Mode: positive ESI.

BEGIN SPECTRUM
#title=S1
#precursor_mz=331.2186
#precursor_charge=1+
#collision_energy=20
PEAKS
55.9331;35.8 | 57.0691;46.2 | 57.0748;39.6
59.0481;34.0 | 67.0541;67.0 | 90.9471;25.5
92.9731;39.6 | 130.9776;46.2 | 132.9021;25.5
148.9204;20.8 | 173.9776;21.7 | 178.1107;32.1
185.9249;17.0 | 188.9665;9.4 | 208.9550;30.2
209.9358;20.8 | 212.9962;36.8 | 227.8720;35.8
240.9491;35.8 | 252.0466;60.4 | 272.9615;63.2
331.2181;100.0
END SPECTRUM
Small ions: 59.0481 C3H7O+, 57.0691 C4H9+. It comes off at 1465 s.

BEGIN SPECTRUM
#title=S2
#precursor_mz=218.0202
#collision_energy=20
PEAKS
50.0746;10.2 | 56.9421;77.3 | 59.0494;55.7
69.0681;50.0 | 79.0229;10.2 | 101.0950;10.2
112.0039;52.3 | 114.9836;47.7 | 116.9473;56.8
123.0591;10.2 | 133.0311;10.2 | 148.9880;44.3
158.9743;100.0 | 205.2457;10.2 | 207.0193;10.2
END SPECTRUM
Reads as inorganic or metal-containing ion. A better scan would help confirm this. It comes off at 1467 s.

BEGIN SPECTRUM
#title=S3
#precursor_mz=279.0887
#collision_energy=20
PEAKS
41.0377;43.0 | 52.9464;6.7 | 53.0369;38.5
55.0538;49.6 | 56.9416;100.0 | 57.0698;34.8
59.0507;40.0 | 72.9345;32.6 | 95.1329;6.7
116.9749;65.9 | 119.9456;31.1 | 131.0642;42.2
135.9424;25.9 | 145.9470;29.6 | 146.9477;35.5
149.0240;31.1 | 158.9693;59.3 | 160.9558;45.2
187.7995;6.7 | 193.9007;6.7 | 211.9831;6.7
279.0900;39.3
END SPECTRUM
Small ions: 59.0507 C3H7O+, 57.0698 C4H9+, 55.0538 C4H7+, 41.0377 C3H5+. It comes off at 1468 s.

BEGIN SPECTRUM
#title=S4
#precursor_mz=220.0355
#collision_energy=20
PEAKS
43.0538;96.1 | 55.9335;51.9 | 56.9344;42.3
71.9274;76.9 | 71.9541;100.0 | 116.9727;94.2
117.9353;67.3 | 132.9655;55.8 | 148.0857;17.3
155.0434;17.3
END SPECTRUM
Reads as inorganic or metal-containing ion. It comes off at 1469 s.

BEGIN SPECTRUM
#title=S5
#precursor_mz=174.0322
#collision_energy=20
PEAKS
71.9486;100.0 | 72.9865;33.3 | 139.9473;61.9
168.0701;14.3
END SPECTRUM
Reads as inorganic or metal-containing ion. It comes off at 1467 s.

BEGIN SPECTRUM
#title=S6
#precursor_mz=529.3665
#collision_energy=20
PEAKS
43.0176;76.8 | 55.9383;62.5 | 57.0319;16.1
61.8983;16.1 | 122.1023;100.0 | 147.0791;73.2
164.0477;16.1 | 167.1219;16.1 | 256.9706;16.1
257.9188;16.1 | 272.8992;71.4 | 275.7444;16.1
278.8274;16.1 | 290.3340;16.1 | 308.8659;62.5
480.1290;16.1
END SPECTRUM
Small ions: 57.0319 C3H5O+, 43.0176 C2H3O+. It comes off at 1468 s.

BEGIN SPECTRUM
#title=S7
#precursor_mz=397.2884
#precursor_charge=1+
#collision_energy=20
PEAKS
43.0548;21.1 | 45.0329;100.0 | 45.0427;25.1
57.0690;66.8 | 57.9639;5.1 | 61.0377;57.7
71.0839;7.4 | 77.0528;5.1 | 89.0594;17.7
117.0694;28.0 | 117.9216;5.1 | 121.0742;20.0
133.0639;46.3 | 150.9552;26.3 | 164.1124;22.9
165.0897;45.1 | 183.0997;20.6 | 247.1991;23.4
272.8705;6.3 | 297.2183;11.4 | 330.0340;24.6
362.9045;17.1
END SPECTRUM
Small ions: 89.0594 C4H9O2+, 71.0839 C5H11+, 57.0690 C4H9+, 45.0329 C2H5O+, 43.0548 C3H7+. It comes off at 1468 s.

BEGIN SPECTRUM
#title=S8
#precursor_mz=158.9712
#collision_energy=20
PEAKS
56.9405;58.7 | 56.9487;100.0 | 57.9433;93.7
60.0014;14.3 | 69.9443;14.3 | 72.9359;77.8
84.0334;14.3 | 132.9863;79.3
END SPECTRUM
Reads as inorganic or metal-containing ion. It comes off at 1467 s.

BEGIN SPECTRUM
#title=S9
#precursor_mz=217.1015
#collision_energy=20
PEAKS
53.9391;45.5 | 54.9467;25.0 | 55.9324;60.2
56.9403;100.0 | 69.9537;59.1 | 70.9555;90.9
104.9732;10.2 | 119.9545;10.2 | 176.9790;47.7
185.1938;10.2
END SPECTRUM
Reads as inorganic or metal-containing ion. A better scan would help confirm this. It comes off at 1465 s.

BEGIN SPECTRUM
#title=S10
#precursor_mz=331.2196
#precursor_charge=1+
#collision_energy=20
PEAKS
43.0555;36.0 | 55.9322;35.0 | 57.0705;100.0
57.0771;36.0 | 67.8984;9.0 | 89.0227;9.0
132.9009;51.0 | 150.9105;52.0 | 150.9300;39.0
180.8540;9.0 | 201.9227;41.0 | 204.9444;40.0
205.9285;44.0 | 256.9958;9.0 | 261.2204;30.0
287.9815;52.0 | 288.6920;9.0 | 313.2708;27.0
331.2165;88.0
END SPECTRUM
Small ions: 57.0705 C4H9+, 43.0555 C3H7+. It comes off at 1466 s.

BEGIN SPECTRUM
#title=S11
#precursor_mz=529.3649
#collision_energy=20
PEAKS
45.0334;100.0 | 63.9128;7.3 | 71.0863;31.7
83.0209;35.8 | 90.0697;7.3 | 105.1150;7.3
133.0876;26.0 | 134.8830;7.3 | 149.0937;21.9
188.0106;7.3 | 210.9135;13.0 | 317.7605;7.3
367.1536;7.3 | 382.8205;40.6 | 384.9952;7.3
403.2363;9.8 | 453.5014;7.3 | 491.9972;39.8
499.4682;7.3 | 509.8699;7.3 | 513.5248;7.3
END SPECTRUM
Small ions: 71.0863 C5H11+, 45.0334 C2H5O+. It comes off at 1467 s.

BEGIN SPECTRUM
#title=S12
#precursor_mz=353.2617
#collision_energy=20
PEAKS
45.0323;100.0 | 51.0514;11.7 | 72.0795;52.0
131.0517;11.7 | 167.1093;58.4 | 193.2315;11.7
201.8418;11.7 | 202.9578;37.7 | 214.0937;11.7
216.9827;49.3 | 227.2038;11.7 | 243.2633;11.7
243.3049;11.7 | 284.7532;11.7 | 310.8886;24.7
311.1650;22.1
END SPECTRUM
Small ions: 72.0795 C4H10N+, 45.0323 C2H5O+. It comes off at 1466 s.

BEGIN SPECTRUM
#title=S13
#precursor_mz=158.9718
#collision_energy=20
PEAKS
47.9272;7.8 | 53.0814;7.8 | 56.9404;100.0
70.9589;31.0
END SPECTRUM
Reads as inorganic or metal-containing ion. It comes off at 1468 s.

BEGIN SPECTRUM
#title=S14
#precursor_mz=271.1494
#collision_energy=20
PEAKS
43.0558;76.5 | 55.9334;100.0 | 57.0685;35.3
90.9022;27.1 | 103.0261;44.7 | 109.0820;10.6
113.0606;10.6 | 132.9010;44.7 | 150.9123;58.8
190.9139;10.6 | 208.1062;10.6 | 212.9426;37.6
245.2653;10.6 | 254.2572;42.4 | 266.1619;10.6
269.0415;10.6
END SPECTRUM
Small ions: 57.0685 C4H9+, 43.0558 C3H7+. It comes off at 1466 s.

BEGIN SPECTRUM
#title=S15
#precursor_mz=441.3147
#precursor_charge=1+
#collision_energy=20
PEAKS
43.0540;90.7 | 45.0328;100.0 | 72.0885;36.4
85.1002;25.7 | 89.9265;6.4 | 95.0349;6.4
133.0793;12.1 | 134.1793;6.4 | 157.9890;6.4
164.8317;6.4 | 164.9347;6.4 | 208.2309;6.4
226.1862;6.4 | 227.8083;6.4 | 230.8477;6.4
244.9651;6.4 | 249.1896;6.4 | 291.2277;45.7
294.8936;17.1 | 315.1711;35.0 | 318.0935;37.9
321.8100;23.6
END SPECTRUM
Small ions: 85.1002 C6H13+, 45.0328 C2H5O+, 43.0540 C3H7+. It comes off at 1465 s.

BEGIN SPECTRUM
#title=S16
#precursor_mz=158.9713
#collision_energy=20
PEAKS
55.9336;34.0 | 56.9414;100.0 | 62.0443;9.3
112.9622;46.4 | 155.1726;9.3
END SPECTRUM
Reads as inorganic or metal-containing ion. It comes off at 1466 s.

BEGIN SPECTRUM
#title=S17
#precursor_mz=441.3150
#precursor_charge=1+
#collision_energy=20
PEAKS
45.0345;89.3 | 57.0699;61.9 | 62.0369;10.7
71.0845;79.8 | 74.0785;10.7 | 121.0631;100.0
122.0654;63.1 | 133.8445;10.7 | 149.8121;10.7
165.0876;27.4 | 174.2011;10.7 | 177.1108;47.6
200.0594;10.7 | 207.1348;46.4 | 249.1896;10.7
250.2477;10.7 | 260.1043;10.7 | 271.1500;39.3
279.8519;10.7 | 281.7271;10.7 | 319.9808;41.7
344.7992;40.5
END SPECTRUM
Small ions: 71.0845 C5H11+, 57.0699 C4H9+, 45.0345 C2H5O+. It comes off at 1466 s.

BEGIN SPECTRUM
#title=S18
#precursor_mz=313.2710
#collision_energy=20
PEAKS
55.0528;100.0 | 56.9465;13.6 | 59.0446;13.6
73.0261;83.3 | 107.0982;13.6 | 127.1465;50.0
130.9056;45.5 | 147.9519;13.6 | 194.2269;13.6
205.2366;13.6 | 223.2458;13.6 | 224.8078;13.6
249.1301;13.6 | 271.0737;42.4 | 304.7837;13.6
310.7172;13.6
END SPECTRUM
Small ions: 127.1465 C9H19+, 55.0528 C4H7+. It comes off at 1468 s.

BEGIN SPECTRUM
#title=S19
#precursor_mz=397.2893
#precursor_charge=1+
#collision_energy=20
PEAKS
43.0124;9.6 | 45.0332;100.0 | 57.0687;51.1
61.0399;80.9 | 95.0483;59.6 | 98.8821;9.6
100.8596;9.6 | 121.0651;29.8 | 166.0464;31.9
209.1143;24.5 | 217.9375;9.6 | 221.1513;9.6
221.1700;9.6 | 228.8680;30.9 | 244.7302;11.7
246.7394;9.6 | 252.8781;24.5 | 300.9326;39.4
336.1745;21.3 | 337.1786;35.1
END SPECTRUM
Small ions: 57.0687 C4H9+, 45.0332 C2H5O+. It comes off at 1468 s.

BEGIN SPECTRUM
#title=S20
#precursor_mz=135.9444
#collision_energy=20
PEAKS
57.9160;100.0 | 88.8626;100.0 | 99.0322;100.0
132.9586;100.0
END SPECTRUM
Reads as inorganic or metal-containing ion. It comes off at 1467 s.

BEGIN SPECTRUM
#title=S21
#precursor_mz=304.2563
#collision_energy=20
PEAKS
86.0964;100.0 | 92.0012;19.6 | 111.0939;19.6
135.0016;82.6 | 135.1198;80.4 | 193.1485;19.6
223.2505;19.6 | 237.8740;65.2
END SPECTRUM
Best ion formula, uncertain: C18H35NNaO+. This ion alone may not settle the call. Much of the strong signal is not assigned to this ion. It comes off at 1467 s.

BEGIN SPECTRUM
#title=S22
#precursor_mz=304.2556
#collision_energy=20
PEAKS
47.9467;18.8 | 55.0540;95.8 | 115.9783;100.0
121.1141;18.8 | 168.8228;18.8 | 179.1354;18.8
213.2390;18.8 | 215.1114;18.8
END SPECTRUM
Best ion formula, uncertain: C18H35NNaO+. This ion alone may not settle the call. Much of the strong signal is not assigned to this ion. It comes off at 1465 s.

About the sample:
Sample origin: Homo sapiens
MS platform: Bruker TIMS tof MS
Extract: untreated raw urine
Material: urine
Run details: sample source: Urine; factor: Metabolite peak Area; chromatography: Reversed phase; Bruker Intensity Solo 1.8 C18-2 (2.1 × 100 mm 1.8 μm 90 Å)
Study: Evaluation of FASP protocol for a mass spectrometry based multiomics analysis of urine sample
